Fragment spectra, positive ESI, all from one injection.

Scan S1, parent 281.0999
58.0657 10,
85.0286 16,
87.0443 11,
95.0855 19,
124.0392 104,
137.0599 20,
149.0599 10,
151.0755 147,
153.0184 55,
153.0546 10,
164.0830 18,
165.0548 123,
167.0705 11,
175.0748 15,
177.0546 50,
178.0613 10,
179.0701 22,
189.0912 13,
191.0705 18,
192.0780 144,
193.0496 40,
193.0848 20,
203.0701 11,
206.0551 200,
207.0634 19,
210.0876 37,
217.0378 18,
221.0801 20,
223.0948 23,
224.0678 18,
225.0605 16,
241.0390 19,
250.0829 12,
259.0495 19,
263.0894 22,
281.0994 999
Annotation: Neutral losses: H2O to 263.0894. Likely formula C12H18O6 ([M+Na]+, ion C12H18NaO6+). This scan alone may not settle the call. Estimated probability 0.91. tR 1.7 min.

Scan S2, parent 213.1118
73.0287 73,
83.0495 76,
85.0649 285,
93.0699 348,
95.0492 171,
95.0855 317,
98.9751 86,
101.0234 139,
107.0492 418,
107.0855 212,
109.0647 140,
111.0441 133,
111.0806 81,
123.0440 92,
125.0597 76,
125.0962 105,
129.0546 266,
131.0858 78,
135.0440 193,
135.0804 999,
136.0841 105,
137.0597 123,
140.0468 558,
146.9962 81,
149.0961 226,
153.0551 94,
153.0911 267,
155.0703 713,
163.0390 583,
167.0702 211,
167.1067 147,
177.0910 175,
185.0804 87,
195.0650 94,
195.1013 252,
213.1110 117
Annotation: Neutral losses: H2O to 195.1013, C2H6O to 167.0702, C2H4O2 to 153.0911, CH2O2 + H2O to 149.0961. Likely formula C11H16O4 ([M+H]+, ion C11H17O4+). This scan alone may not settle the call. Estimated probability 0.71. tR 1.7 min.

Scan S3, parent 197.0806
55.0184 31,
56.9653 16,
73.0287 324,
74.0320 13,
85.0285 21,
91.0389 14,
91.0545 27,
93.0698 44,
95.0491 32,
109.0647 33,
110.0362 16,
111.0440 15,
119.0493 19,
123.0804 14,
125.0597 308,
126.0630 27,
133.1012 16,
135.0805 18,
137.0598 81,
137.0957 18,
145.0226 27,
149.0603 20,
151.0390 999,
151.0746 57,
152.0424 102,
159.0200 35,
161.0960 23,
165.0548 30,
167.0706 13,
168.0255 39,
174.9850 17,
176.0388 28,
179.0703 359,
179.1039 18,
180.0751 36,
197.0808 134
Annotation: Neutral losses: H2O to 179.0703, C2H6O to 151.0390. Main product ions: 179.0703 C10H11O3+, 151.0390 C8H7O3+. [M+H]+ of C10H12O4; best candidate, uncertain: beta-Hydroxypropiovanillone, COc1cc(C(=O)CCO)ccc1O. Likely class: Organooxygen compounds. Estimated probability 0.56. tR 1.7 min.
Structure candidates for C10H12O4 [M+H]+, most likely first: 0.56 beta-Hydroxypropiovanillone, COc1cc(C(=O)CCO)ccc1O | 0.03 3-hydroxy-1-(3-hydroxy-4-methoxyphenyl)propan-1-one, COc1ccc(C(=O)CCO)cc1O | 0.41 other

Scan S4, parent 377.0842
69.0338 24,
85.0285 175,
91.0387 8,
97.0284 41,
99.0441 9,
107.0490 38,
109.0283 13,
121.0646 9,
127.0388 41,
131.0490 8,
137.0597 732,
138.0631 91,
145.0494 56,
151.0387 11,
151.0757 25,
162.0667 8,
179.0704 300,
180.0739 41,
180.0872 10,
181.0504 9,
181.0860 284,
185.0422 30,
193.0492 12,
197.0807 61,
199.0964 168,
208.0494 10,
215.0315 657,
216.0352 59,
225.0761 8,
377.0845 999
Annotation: Neutral losses: C6H10O5 to 215.0315. Peaks explained: 215.0315 C10H8NaO4+, 137.0597 C8H9O2+. Likely formula C16H18O9 ([M+Na]+, ion C16H18NaO9+). Estimated probability 0.74. tR 1.7 min.

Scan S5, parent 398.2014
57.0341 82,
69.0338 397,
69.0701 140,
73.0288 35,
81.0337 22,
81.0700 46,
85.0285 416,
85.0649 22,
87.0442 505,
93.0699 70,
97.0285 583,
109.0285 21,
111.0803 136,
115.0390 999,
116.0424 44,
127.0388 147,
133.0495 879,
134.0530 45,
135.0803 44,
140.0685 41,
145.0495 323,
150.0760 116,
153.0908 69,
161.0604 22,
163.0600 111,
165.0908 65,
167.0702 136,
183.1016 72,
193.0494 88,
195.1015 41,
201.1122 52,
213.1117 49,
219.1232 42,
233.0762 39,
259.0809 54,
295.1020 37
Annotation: Main product ions: 133.0495 C5H9O4+, 115.0390 C5H7O3+. Tentatively 3-Methyl-3-butenyl apiosyl-(1->6)-glucoside, C=C(C)CCOC1OC(COC2OCC(O)(CO)C2O)C(O)C(O)C1O or a related isomer (C16H28O10, [M+NH4]+). Estimated probability 0.51. tR 1.7 min.
Structure candidates for C16H28O10 [M+NH4]+, most likely first: 0.10 3-Methyl-3-butenyl apiosyl-(1->6)-glucoside, C=C(C)CCOC1OC(COC2OCC(O)(CO)C2O)C(O)C(O)C1O | 0.90 other

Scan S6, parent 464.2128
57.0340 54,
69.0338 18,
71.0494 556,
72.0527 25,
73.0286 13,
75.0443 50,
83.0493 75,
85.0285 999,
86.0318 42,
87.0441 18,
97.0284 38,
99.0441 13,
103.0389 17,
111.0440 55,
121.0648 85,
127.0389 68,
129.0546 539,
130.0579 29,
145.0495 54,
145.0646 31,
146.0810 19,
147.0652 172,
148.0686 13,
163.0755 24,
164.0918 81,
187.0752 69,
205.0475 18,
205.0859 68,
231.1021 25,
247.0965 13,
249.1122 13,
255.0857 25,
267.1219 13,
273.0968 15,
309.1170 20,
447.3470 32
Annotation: Tentatively CC1OC(OCC2OC(OCCc3ccc(O)cc3)C(O)C(O)C2O)C(O)C(O)C1O or a related isomer (C20H30O11, [M+NH4]+). Estimated probability 0.51. tR 1.7 min.
Structure candidates for C20H30O11 [M+NH4]+, most likely first: 0.08 crosatoside B, CC1OC(OC2C(OCCc3ccc(O)cc3)OC(CO)C(O)C2O)C(O)C(O)C1O | 0.07 CC1OC(OCC2OC(Oc3ccc(CCO)cc3)C(O)C(O)C2O)C(O)C(O)C1O | 0.05 CC1OC(OCC2OC(OCCc3ccc(O)cc3)C(O)C(O)C2O)C(O)C(O)C1O | 0.80 other

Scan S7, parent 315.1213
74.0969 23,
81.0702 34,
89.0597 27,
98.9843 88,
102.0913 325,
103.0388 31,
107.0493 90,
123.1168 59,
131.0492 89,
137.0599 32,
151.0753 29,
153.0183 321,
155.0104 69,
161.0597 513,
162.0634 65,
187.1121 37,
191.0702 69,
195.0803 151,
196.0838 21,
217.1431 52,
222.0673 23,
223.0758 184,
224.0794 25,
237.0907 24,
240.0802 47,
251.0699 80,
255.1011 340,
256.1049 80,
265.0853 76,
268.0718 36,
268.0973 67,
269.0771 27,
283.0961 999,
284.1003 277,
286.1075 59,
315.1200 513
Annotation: Neutral losses: CH4O to 283.0961, C2H4O2 to 255.1011. Small ions: 123.1168 C9H15+, 107.0493 C7H7O+, 102.0913 C5H12NO+. Formula: undetermined. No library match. tR 1.8 min.

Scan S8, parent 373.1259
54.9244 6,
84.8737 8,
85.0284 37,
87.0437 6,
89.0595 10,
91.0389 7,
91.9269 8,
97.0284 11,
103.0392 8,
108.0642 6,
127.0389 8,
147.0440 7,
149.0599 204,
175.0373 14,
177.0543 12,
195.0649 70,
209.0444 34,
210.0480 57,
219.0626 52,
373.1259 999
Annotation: Ion formula probably C18H22NaO7+. Another ion of the same compound would help confirm this. Estimated probability 0.60. tR 1.8 min.

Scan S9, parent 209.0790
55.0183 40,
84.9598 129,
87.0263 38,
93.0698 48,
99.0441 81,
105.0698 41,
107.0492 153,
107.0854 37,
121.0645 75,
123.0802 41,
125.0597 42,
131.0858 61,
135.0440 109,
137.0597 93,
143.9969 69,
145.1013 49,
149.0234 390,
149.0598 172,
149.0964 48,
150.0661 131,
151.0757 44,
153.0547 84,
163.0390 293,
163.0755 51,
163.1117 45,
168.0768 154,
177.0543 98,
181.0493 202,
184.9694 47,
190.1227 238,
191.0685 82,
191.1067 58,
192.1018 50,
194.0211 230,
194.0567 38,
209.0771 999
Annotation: Neutral losses: H2O to 191.0685. Small ions: 153.0547 C8H9O3+, 125.0597 C7H9O2+, 107.0492 C7H7O+, 99.0441 C5H7O2+, 93.0698 C7H9+. Formula: undetermined. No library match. tR 1.8 min.

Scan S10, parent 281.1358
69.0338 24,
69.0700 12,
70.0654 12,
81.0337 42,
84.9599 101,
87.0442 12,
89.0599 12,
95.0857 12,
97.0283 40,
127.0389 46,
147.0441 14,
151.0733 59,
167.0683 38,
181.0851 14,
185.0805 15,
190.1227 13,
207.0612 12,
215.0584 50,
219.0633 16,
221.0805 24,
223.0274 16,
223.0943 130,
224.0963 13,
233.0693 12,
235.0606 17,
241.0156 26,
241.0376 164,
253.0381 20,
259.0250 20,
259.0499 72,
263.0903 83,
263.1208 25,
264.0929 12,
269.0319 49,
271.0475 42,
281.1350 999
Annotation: Ion formula probably C13H22NaO5+. Another ion of the same compound would help confirm this. tR 1.8 min.

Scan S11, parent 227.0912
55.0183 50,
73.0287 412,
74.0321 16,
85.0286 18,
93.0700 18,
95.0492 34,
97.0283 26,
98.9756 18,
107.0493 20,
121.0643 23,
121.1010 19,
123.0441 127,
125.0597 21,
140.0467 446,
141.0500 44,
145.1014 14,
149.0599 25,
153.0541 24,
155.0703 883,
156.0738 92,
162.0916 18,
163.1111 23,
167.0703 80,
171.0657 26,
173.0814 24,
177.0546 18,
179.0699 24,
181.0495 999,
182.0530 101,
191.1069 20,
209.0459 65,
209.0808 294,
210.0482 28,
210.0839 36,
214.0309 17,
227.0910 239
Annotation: Neutral losses: H2O to 209.0808, C2H6O to 181.0495. [M+H]+ of C11H14O5, probably COc1cc(C(=O)CCO)cc(OC)c1O. Likely class: Organooxygen compounds. Estimated probability 0.73. tR 1.8 min.
Structure candidates for C11H14O5 [M+H]+, most likely first: 0.73 COc1cc(C(=O)CCO)cc(OC)c1O | 0.27 other

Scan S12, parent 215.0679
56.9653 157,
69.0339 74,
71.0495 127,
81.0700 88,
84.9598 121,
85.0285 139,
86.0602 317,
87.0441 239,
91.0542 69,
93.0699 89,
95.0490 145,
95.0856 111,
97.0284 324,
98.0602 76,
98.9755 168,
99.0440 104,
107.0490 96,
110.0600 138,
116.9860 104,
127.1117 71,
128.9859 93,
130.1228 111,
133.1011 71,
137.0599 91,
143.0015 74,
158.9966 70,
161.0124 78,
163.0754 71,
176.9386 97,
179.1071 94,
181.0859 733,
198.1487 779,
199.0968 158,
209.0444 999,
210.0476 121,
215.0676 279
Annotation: Small ions: 95.0856 C7H11+, 87.0441 C4H7O2+, 86.0602 C4H8NO+, 85.0285 C4H5O2+, 71.0495 C4H7O+. Formula: undetermined. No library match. tR 1.8 min.

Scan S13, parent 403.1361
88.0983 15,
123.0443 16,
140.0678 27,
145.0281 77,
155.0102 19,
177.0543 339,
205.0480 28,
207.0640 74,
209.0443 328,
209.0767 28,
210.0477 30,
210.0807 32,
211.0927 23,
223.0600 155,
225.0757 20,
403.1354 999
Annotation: Ion formula probably C19H24NaO8+. This scan alone may not settle the call. Estimated probability 0.78. tR 1.8 min.

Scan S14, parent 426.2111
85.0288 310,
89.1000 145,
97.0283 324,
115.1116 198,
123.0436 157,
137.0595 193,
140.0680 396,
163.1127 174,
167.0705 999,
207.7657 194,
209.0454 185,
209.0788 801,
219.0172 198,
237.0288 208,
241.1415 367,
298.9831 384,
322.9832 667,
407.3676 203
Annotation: Ion formula probably C21H32NO8+. This scan alone may not settle the call. tR 1.8 min.

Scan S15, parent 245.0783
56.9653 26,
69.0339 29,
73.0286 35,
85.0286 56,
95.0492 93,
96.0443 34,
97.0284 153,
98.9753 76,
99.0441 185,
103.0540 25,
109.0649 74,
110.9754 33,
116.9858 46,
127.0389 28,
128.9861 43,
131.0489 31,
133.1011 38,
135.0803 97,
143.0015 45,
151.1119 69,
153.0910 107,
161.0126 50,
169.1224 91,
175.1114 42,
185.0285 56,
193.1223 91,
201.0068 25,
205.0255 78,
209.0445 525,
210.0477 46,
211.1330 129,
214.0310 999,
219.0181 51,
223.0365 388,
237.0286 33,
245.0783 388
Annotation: Ion formula probably C12H14NaO4+. This scan alone may not settle the call. Much of the strong signal is not assigned to this ion. tR 1.8 min.

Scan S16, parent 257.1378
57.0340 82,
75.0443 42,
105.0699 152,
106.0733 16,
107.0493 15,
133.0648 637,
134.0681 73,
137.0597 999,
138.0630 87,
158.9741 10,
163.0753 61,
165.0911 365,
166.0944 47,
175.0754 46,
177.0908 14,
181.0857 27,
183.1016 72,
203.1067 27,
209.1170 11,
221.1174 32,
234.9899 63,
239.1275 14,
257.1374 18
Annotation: Fragments: 165.0911 C10H13O2+, 137.0597 C8H9O2+, 133.0648 C9H9O+. [M+H]+ of C13H20O5; best candidate, uncertain: 2-[4-(3-Hydroxypropyl)-2-methoxyphenoxy]-1,3-propanediol, COc1cc(CCCO)ccc1OC(CO)CO. Likely class: Phenol ethers. Estimated probability 0.64. tR 1.8 min.
Structure candidates for C13H20O5 [M+H]+, most likely first: 0.64 2-[4-(3-Hydroxypropyl)-2-methoxyphenoxy]-1,3-propanediol, COc1cc(CCCO)ccc1OC(CO)CO | 0.36 other

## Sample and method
Source: Mus musculus
Acquired on: Q Exactive
Preparation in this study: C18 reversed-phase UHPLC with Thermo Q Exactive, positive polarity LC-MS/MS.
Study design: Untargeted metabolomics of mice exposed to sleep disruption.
Strain: C57BL/6N
Method: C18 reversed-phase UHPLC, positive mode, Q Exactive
Treatment: sleep disruption (group not specified)
Project: ONR MouseStudy
Accession: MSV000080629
